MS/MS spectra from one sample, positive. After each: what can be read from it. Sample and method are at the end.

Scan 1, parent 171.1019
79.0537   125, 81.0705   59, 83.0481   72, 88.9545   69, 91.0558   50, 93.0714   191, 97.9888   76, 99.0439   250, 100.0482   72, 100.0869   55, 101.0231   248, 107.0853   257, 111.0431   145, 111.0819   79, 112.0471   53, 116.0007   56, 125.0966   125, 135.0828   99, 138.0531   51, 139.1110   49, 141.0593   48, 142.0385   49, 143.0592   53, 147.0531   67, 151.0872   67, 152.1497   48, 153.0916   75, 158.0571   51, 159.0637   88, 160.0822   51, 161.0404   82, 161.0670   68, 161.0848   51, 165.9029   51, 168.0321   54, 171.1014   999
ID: Ion formula C9H15O3+; adduct and structure open. It comes off at 258 s.

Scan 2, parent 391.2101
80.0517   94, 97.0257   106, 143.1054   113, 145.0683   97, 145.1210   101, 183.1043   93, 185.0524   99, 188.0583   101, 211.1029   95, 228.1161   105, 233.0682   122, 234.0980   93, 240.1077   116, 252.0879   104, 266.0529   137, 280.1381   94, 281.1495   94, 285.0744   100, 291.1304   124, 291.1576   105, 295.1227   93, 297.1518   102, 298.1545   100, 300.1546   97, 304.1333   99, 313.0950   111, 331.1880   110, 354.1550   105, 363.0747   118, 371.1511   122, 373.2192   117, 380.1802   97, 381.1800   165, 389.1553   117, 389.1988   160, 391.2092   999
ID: Tentative composition C20H32NaO6+. It comes off at 260 s.

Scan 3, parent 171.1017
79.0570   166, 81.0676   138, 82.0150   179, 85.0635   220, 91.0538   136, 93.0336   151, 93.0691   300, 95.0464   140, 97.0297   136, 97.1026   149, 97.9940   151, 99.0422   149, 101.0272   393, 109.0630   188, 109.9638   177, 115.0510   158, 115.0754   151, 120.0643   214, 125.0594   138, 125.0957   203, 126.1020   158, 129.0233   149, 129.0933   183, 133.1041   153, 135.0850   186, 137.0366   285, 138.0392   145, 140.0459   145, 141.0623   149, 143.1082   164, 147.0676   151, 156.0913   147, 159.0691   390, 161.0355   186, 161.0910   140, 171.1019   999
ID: Tentative composition C9H15O3+. Much of the strong signal is not assigned to this ion. It comes off at 256 s.

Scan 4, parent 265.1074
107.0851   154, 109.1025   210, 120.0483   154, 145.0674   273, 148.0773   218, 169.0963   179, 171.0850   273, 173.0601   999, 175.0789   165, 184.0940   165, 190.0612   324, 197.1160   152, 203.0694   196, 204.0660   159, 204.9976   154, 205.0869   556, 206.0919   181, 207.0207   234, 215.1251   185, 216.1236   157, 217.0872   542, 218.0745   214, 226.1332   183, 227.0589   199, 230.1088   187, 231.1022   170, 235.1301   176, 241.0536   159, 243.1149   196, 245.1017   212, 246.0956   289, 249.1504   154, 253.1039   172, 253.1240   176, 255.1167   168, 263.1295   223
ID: Ion formula C14H17O5+; adduct and structure open. Much of the strong signal is not assigned to this ion. It comes off at 242 s.

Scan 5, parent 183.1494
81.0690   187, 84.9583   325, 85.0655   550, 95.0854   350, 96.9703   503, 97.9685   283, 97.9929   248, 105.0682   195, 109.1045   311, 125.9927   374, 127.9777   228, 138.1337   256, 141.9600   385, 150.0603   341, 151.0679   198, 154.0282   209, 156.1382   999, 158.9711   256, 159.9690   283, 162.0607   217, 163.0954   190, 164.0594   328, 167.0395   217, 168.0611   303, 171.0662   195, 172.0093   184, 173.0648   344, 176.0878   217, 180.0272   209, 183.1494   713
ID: Tentative composition C10H19N2O+. Much of the strong signal is not assigned to this ion. It comes off at 253 s.

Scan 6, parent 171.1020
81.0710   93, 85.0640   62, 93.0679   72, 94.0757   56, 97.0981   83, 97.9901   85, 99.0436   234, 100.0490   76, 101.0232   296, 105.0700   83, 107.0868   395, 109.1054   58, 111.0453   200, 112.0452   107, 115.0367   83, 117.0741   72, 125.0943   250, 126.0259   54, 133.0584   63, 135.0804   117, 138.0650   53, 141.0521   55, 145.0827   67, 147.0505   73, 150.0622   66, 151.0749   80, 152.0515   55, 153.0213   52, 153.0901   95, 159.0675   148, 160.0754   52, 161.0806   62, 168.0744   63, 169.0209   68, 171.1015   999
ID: Ion formula C9H15O3+; adduct and structure open. It comes off at 260 s.

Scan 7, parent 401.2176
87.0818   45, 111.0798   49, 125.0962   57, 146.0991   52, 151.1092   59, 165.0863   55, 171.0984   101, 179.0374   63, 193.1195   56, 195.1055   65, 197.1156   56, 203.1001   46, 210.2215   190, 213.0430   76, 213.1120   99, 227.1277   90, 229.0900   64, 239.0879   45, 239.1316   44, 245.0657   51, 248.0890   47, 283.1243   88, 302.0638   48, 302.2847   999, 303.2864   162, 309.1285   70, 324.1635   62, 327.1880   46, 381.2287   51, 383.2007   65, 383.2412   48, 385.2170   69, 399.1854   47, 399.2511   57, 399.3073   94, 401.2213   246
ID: Tentative composition C20H33O8+. This scan alone may not settle the call. Much of the strong signal is not assigned to this ion. It comes off at 267 s.

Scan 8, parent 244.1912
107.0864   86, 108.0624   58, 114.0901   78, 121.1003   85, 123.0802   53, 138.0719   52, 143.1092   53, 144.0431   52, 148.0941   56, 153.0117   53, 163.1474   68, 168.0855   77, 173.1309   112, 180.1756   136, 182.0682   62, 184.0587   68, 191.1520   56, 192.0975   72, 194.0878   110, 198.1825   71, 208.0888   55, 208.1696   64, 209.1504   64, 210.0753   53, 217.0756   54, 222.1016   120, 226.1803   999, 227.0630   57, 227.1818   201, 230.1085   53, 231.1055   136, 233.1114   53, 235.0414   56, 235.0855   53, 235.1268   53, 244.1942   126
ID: [M+H]+ of C13H25NO3; a weak lead is N-Undecanoylglycine, CCCCCCCCCCC(=O)NCC(=O)O or something close to it. It comes off at 264 s.
Ranked candidates for C13H25NO3 [M+H]+: N-Undecanoylglycine, CCCCCCCCCCC(=O)NCC(=O)O (54%); not listed (46%)
Fragment ions: m/z 226.1803 C13H24NO2+ loss of H2O; m/z 208.1696 C13H22NO+ loss of 2 H2O; m/z 180.1756 C12H22N+ loss of CH2O2 + H2O; m/z 163.1474 C12H19+ loss of CH7NO3; m/z 123.0802 C8H11O+; m/z 121.1003 C9H13+; m/z 107.0864 C8H11+

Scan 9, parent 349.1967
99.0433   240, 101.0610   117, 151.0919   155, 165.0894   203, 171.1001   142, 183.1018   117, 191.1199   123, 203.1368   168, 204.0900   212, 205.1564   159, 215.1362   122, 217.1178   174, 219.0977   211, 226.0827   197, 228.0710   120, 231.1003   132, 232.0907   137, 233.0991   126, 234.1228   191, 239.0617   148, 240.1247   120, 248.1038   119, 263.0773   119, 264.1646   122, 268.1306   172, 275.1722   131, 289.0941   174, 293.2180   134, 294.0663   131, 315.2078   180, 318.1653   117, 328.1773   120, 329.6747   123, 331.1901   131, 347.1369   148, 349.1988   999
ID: Tentative composition C18H30NaO5+. This scan alone may not settle the call. It comes off at 261 s.

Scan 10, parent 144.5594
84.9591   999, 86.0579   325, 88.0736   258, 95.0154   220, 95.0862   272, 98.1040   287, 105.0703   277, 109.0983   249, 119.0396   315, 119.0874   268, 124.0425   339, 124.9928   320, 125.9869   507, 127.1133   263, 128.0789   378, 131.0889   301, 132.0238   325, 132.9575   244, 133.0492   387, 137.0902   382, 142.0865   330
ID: Unknown. It comes off at 248 s.

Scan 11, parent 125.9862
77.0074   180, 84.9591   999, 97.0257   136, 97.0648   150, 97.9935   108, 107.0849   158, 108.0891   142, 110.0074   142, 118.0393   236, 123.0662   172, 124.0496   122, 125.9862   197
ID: Unknown. It comes off at 260 s.

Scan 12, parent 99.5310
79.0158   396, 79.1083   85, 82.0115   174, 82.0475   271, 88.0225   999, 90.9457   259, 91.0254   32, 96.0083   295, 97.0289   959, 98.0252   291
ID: No confident match or formula. It comes off at 246 s.

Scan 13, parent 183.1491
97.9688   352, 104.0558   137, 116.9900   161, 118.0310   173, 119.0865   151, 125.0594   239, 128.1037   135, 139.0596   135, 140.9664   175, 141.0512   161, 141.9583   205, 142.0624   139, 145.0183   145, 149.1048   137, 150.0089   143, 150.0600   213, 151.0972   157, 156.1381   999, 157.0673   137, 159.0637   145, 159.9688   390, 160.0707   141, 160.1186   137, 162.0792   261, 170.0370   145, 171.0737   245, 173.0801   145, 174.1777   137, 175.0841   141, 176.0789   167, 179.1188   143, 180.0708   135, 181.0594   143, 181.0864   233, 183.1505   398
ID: Tentative composition C10H19N2O+. Much of the strong signal is not assigned to this ion. It comes off at 248 s.

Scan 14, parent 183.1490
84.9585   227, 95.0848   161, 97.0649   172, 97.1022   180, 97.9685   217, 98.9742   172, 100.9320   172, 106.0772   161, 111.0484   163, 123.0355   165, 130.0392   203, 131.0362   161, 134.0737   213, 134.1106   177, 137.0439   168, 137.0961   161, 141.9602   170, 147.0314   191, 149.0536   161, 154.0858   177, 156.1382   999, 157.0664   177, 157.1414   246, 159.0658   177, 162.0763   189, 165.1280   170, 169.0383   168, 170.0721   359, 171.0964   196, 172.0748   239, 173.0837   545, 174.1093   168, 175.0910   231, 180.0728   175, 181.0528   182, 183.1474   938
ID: Mass differences fit HCN to 156.1382. Low-mass fragments fit 97.1022 C7H13+, 95.0848 C7H11+. It comes off at 250 s.

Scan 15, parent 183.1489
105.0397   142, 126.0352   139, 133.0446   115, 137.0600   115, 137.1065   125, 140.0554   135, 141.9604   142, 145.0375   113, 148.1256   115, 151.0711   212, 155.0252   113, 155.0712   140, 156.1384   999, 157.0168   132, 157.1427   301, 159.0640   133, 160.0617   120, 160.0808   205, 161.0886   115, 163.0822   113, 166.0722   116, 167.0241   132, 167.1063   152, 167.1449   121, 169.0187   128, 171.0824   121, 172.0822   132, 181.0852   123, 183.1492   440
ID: Ion formula C10H19N2O+; adduct and structure open. This scan alone may not settle the call. Much of the strong signal is not assigned to this ion. It comes off at 243 s.

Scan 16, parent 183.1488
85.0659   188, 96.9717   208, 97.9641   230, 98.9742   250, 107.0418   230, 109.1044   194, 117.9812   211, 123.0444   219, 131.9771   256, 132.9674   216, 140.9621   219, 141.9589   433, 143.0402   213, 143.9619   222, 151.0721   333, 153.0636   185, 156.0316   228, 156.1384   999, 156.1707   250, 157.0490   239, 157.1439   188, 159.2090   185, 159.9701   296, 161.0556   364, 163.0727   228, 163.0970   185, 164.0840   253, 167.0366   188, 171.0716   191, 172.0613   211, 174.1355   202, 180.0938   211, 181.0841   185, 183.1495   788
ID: Tentative composition C10H19N2O+. This scan alone may not settle the call. Much of the strong signal is not assigned to this ion. It comes off at 254 s.

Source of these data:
Listed for the study as a whole: Homo sapiens, environmental samples
Acquired on: maXis
Study design: Untargeted MS/MS of swabs from human skin (hand) and from surfaces in their homes (walls and floors of living room, bedroom, kitchen, bathroom) in Amazon cities. The design allows comparing body skin with house surfaces and surfaces between rooms and cities.
Preparation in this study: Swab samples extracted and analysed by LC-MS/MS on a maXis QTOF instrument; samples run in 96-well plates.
Material: house wall surface
Dataset: Amazon skin and environmental samples
